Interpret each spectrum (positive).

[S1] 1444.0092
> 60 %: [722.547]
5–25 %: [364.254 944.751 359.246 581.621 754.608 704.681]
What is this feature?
Ion formula C82H145N2O14P2+; adduct and structure open. Another ion of the same compound would help confirm this. Some main peaks are unassigned, so the spectrum may be mixed. Observed at 3202 s.

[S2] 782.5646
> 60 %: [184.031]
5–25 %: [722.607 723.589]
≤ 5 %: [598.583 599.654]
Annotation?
Probably PC 36:4, C44H80NO8P, as [M+H]+. A better scan would help confirm this. Estimated probability 0.75. Observed at 3126 s.

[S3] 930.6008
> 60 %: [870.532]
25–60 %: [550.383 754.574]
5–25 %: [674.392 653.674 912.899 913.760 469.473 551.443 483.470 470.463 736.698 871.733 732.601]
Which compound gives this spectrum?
Tentative composition C49H89NO13P+. A better scan would help confirm this. Observed at 3119 s.

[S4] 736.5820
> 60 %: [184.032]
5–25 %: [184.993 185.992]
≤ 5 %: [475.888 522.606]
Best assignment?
Tentative composition C40H83NO8P+. A better scan would help confirm this. Observed at 3135 s.

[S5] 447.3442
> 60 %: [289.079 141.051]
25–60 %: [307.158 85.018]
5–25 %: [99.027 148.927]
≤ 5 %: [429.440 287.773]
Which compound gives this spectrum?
Tentative composition C28H47O4+. A better scan would help confirm this. Some main peaks are unassigned, so the spectrum may be mixed. Observed at 3168 s.

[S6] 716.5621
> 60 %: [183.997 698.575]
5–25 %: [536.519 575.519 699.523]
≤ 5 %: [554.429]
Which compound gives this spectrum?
Tentative composition C40H78NO9+. A better scan would help confirm this. Some main peaks are unassigned, so the spectrum may be mixed. Observed at 3063 s.

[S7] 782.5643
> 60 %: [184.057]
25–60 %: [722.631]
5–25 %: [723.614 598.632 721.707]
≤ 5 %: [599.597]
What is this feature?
Ion formula C44H81NO8P+; adduct and structure open. A better scan would help confirm this. Observed at 3189 s.

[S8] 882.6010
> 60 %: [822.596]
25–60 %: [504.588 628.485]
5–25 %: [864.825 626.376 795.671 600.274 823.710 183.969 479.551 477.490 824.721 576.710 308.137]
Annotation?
Tentative composition C45H89NO13P+. Another ion of the same compound would help confirm this. Observed at 3160 s.

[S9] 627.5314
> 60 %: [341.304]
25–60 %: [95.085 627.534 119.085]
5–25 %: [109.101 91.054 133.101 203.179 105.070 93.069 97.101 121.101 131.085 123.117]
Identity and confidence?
Tentative composition C41H71O4+. Observed at 3049 s.
Peak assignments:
  91.054: C7H7+
  93.069: C7H9+
  95.085: C7H11+
  97.101: C7H13+
  105.070: C8H9+
  109.101: C8H13+
  119.085: C9H11+
  121.101: C9H13+
  123.117: C9H15+
  131.085: C10H11+
  133.101: C10H13+
  203.179: C15H23+
  341.304: C21H41O3+
  627.534: C41H71O4+ precursor

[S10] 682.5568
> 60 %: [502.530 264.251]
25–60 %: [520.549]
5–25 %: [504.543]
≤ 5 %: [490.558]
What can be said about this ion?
Reads as inorganic or metal-containing ion. Estimated probability 0.80. Observed at 3137 s.

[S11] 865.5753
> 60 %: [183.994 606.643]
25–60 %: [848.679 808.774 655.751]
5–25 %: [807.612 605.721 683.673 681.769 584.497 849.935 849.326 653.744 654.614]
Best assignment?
Tentative composition C45H86O13P+. Another ion of the same compound would help confirm this. Some main peaks are unassigned, so the spectrum may be mixed. Observed at 3170 s.

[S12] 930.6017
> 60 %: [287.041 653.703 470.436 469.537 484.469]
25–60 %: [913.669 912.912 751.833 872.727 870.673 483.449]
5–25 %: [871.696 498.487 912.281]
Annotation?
Tentative composition C49H89NO13P+. Some main peaks are unassigned, so the spectrum may be mixed. Observed at 3045 s.

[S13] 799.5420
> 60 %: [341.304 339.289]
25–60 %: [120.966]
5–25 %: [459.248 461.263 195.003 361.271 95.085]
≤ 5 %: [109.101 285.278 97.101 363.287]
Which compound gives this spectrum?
Tentative composition C42H81NaO10P+. Observed at 3094 s.
Peak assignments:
  95.085: C7H11+
  109.101: C8H13+
  195.003: C3H9NaO6P+
  285.278: C18H37O2+
  339.289: C21H39O3+
  341.304: C21H41O3+
  361.271: C21H38NaO3+
  459.248: C21H41NaO7P+
  461.263: C21H43NaO7P+

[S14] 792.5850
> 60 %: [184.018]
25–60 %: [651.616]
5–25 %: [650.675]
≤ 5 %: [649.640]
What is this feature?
Tentative composition C46H83NO7P+. Some main peaks are unassigned, so the spectrum may be mixed. Observed at 3190 s.

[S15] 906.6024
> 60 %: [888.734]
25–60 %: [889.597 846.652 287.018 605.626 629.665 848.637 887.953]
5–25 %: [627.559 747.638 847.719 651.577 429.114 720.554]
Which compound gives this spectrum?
Tentative composition C47H89NO13P+. A better scan would help confirm this. Observed at 3090 s.

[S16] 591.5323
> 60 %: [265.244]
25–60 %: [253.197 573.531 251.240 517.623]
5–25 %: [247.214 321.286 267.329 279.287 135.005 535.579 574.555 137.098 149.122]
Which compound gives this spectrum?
Tentative composition C38H71O4+. A better scan would help confirm this. Observed at 3070 s.

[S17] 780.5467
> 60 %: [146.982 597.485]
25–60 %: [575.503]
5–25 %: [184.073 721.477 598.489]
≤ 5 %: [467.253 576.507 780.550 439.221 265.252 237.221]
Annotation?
C42H80NNaO8P+; most likely C42H80NO8P as [M+Na]+. No structure assigned. Estimated probability 0.82. Observed at 3144 s.
Peak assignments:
  146.982: C2H5NaO4P+
  467.253: C23H41NaO6P+
  575.503: C37H67O4+
  721.477: C39H71NaO8P+ (loss of C3H9N)
  780.550: C42H80NNaO8P+ precursor

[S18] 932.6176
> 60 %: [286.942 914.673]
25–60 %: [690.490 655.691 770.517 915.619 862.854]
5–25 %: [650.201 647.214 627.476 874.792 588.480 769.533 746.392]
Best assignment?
Tentative composition C49H91NO13P+. Estimated probability 0.56. Observed at 3165 s.
Peak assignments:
  286.942: C5H4O12P+
  588.480: C33H66NO7+
  627.476: C36H68O6P+
  770.517: C38H77NO12P+
  915.619: C49H90NO12P+•

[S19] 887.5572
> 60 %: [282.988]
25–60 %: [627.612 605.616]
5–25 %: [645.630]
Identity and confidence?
Tentative composition C45H85NaO13P+. A better scan would help confirm this. Observed at 3180 s.

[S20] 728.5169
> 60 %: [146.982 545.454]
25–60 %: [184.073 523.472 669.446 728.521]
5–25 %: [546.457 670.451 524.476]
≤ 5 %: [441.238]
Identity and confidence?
C38H76NNaO8P+; most likely C38H76NO8P as [M+Na]+. No structure assigned. Estimated probability 0.73. Observed at 3053 s.
Peak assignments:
  146.982: C2H5NaO4P+
  523.472: C33H63O4+
  669.446: C35H67NaO8P+ (loss of C3H9N)
  728.521: C38H76NNaO8P+ precursor

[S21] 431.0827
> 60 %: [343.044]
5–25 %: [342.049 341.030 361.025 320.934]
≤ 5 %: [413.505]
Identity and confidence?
Ranked ion formulas (unconfirmed): C21H16N2NaO7+ (score 0.11, explains 60%). Observed at 3042 s.

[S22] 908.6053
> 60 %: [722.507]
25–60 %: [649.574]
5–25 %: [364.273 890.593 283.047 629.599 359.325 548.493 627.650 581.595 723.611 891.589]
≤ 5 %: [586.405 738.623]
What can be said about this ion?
Tentative composition C50H86NO13+. Estimated probability 0.53. Observed at 3103 s.
Peak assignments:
  283.047: C15H9NO5+•
  629.599: C46H77+
  649.574: C41H77O5+
  722.507: C37H72NO12+
  723.611: C44H83O7+

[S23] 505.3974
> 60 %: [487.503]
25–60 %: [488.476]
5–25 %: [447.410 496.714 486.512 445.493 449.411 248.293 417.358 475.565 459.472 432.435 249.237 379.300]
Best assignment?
Ion formula C30H53N2O4+; adduct and structure open. A better scan would help confirm this. Observed at 3073 s.

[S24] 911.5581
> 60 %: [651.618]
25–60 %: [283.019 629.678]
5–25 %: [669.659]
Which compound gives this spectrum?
Tentative composition C47H85NaO13P+. Observed at 3093 s.

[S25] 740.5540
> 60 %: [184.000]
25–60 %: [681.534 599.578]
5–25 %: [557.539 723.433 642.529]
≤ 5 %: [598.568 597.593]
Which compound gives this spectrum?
Tentative composition C42H79NO7P+. A better scan would help confirm this. Estimated probability 0.71. Observed at 3076 s.
Peak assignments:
  184.000: C3H7NO6P+
  599.578: C41H75O2+

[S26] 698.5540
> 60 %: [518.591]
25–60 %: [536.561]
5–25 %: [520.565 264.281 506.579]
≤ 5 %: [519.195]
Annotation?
Ion formula C40H76NO8+; adduct and structure open. A better scan would help confirm this. Some main peaks are unassigned, so the spectrum may be mixed. Observed at 3060 s.

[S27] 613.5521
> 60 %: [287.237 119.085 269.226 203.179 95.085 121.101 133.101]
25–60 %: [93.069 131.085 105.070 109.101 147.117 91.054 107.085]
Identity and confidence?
Tentative composition C41H73O3+. Estimated probability 0.68. Observed at 3150 s.
Ranked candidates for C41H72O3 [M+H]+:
  CCCCCC=CCC=CCC=CCC=CCCCC(=O)OC(=O)CCCCCCCCCCCCCCCCCCCC (in silico) 0.09
  CCCCCC=CCC=CCC=CCC=CCCCC(=O)OCC(=O)CCCCCCCCCCCCCCCCCCC (in silico) 0.03
  CCCCCC=CCC=CCC=CCC=CCCCC(=O)OCCCCCCCCCCCCCCCCCCCCC=O (in silico) 0.03
  not listed 0.85
Peak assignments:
  91.054: C7H7+
  93.069: C7H9+
  95.085: C7H11+
  105.070: C8H9+
  107.085: C8H11+
  109.101: C8H13+
  119.085: C9H11+
  121.101: C9H13+
  131.085: C10H11+
  133.101: C10H13+
  147.117: C11H15+
  203.179: C15H23+
  269.226: C20H29+
  287.237: C20H31O+

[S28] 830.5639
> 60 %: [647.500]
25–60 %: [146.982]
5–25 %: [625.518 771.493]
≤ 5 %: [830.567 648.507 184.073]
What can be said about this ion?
C46H82NNaO8P+; most likely C46H82NO8P as [M+Na]+. No structure assigned. Estimated probability 0.78. Observed at 3190 s.
Peak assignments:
  146.982: C2H5NaO4P+
  771.493: C43H73NaO8P+ (loss of C3H9N)
  830.567: C46H82NNaO8P+ precursor

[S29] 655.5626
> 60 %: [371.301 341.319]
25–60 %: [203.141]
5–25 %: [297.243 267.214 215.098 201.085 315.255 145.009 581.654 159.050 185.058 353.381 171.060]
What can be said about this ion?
Ion formula C43H75O4+; adduct and structure open. A better scan would help confirm this. Some main peaks are unassigned, so the spectrum may be mixed. Observed at 3164 s.

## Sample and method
Species: Homo sapiens
MS platform: LTQ Orbitrap Velos
Study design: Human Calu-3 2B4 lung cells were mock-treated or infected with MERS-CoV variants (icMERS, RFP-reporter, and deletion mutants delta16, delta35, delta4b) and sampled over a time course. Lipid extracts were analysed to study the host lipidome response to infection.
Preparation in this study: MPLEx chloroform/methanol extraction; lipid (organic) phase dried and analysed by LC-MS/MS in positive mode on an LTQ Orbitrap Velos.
Time: 12 hours
Treatment: icMERS-CoV infection
Method: lipidomics, positive mode
Material: Calu-3 2B4 cells
Study: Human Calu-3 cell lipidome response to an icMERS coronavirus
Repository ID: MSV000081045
